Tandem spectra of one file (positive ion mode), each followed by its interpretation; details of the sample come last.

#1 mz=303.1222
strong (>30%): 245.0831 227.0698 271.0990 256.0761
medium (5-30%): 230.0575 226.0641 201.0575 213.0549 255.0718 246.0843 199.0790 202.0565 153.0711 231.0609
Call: Best ion formula, uncertain: C17H19O5+. Estimated probability 0.57. Eluted at 164 s.
Peak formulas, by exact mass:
- 153.0711: C12H9+
- 213.0549: C13H9O3+
- 227.0698: C14H11O3+
- 245.0831: C14H13O4+
- 271.0990: C16H15O4+

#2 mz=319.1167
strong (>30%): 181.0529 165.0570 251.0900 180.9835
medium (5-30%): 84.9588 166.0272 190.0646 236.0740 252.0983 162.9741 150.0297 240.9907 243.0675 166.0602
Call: The ion is C17H19O6+. Some main peaks are unassigned, so the spectrum may be mixed. Eluted at 172 s.

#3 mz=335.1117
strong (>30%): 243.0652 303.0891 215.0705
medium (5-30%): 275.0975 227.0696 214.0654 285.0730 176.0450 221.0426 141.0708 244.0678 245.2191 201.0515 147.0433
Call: Best ion formula, uncertain: C17H19O7+. Estimated probability 0.83. Eluted at 174 s.
Peak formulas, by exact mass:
- 141.0708: C11H9+
- 147.0433: C9H7O2+
- 215.0705: C13H11O3+
- 221.0426: C11H9O5+
- 227.0696: C14H11O3+
- 243.0652: C14H11O4+
- 285.0730: C16H13O5+
- 303.0891: C16H15O6+

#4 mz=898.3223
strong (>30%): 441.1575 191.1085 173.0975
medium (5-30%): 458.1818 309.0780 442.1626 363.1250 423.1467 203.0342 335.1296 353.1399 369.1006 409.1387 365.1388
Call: [2M+NH4]+ of C24H24O8; best candidate, uncertain: Butyrolactone III, COC(=O)C1(Cc2ccc(O)c(CC3OC3(C)C)c2)OC(=O)C(O)=C1c1ccc(O)cc1. Another ion of the same compound would help confirm this. Estimated probability 0.54. Eluted at 178 s.
Peak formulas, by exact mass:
- 173.0975: C12H13O+
- 191.1085: C12H15O2+
- 203.0342: C11H7O4+
- 335.1296: C21H19O4+
- 353.1399: C21H21O5+
- 365.1388: C22H21O5+

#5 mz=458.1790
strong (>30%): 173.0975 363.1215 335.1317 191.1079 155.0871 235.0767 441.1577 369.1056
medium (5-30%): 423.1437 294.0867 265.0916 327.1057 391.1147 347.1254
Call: [M+NH4]+ of C24H24O8; best candidate, uncertain: Butyrolactone III, COC(=O)C1(Cc2ccc(O)c(CC3OC3(C)C)c2)OC(=O)C(O)=C1c1ccc(O)cc1. Estimated probability 0.70. Eluted at 180 s.
Ranked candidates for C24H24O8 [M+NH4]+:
- Butyrolactone III, COC(=O)C1(Cc2ccc(O)c(CC3OC3(C)C)c2)OC(=O)C(O)=C1c1ccc(O)cc1, p=70%
- Butyrolactone V, COC(=O)C1(Cc2ccc3c(c2)CC(O)C(C)(C)O3)OC(=O)C(O)=C1c1ccc(O)cc1, p=6%
- 8''-hydroxy-9''-en-butyrolactone I, C=C(C)C(O)Cc1cc(CC2(C(=O)OC)OC(=O)C(O)=C2c2ccc(O)cc2)ccc1O, p=4%
- none of these, p=20%
Peak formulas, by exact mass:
- 155.0871: C12H11+
- 173.0975: C12H13O+
- 191.1079: C12H15O2+
- 235.0767: C16H11O2+
- 265.0916: C10H17O8+
- 327.1057: C15H19O8+
- 335.1317: C21H19O4+
- 347.1254: C22H19O4+
- 363.1215: C22H19O5+
- 391.1147: C23H19O6+
- 423.1437: C24H23O7+
- 441.1577: C24H25O8+

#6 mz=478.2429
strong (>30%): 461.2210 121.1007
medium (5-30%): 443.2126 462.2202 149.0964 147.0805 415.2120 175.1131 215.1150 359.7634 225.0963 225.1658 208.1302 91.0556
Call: Best ion formula, uncertain: C25H36NO8+. Estimated probability 0.84. Eluted at 184 s.
Peak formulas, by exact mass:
- 91.0556: C7H7+
- 121.1007: C9H13+
- 147.0805: C10H11O+
- 149.0964: C10H13O+
- 175.1131: C12H15O+
- 225.0963: C8H17O7+
- 225.1658: C17H21+
- 415.2120: C24H31O6+
- 461.2210: C25H33O8+

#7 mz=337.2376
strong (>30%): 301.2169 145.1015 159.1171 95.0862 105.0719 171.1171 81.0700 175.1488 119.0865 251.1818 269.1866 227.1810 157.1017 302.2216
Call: C20H33O4+; most likely C20H32O4 as [M+H]+. No structure assigned. Estimated probability 0.70. Eluted at 210 s.
Ranked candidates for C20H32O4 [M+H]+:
- COC(=O)CC(O)CC(O)CCC1C(C)C=CC2=CC(C)CCC21, p=18%
- COC(=CC(=O)O)CC(O)CCC1C(C)C=CC2CC(C)CCC21 (in silico), p=3%
- none of these, p=79%
Peak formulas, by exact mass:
- 81.0700: C6H9+
- 95.0862: C7H11+
- 119.0865: C9H11+
- 145.1015: C11H13+
- 157.1017: C12H13+
- 159.1171: C12H15+
- 171.1171: C13H15+
- 175.1488: C13H19+
- 227.1810: C17H23+
- 251.1818: C19H23+
- 301.2169: C20H29O2+

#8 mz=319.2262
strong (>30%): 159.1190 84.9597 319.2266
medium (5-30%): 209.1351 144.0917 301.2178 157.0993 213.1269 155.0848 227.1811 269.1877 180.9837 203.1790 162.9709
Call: Best ion formula, uncertain: C20H31O3+. Some main peaks are unassigned, so the spectrum may be mixed. Eluted at 211 s.

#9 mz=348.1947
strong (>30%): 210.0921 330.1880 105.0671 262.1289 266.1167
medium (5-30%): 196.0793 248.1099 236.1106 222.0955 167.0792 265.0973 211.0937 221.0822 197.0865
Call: Best ion formula, uncertain: C23H26NO2+. Estimated probability 0.65. Eluted at 239 s.
Ranked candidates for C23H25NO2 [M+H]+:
- C=C(C)C(O)CCC1(C)C=Cc2c(c(C)cc3c2[nH]c2ccccc23)O1, p=22%
- C=C(C)C(O)CCC1(C)C=Cc2c(ccc3c2[nH]c2ccc(C)cc23)O1, p=9%
- Cc1cc2c([nH]c3ccccc32)c2c1OC(C)(CCC(=O)C(C)C)C=C2, p=5%
- none of these, p=64%
Peak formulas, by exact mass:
- 210.0921: C14H12NO+
- 248.1099: C17H14NO+
- 266.1167: C17H16NO2+
- 330.1880: C23H24NO+

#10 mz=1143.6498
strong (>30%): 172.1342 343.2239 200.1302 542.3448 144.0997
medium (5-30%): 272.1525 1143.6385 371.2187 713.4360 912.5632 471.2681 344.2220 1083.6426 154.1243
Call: Best ion formula, uncertain: C55H95N6O19+. Estimated probability 0.51. Eluted at 269 s.
Peak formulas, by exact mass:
- 154.1243: C9H16NO+
- 172.1342: C9H18NO2+
- 1083.6426: C53H91N6O17+

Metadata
Acquired on: Maxis II HD Bruker q-TOF
Run type: standard
Dataset: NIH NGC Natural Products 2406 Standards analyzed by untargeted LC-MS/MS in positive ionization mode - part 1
